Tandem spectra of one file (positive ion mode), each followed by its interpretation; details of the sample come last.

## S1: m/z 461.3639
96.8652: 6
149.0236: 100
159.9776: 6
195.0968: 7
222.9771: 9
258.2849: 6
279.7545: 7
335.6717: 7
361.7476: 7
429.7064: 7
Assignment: Tentative composition C29H49O4+. Eluted at 5402 s.
Candidates for C29H48O4 [M+H]+, with the chance of each: 1-O-decyl 2-O-undecyl benzene-1,2-dicarboxylate, CCCCCCCCCCCOC(=O)c1ccccc1C(=O)OCCCCCCCCCC 0.20; 1-O-decyl 2-O-(9-methyldecyl) benzene-1,2-dicarboxylate, CCCCCCCCCCOC(=O)c1ccccc1C(=O)OCCCCCCCCC(C)C 0.05; 1-O-hexadecyl 2-O-(3-methylbutyl) benzene-1,2-dicarboxylate, CCCCCCCCCCCCCCCCOC(=O)c1ccccc1C(=O)OCCC(C)C 0.04; CCCCCCCCCCCCCCOC(=O)c1ccccc1C(=O)OC(C)CCC(C)C 0.03; 2-O-(8-methylnonyl) 1-O-undecyl benzene-1,2-dicarboxylate, CCCCCCCCCCCOC(=O)c1ccccc1C(=O)OCCCCCCCC(C)C 0.03; none of these 0.65

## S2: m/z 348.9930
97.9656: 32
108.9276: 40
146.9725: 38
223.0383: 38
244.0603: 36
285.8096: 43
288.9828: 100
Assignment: Likely inorganic or metal-containing ion. Eluted at 5384 s.

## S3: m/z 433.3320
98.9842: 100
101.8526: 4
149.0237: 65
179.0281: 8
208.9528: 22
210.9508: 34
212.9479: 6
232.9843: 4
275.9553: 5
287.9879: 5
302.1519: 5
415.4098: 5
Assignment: Tentative composition C27H45O4+. Some main peaks are unassigned, so the spectrum may be mixed. Eluted at 5391 s.

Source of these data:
Species: Homo sapiens
MS platform: LTQ Orbitrap Velos
Time: 12 h
Treatment: icMERS-CoV infection
Method: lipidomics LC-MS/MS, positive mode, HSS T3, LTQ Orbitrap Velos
Material: primary lung fibroblasts
Title: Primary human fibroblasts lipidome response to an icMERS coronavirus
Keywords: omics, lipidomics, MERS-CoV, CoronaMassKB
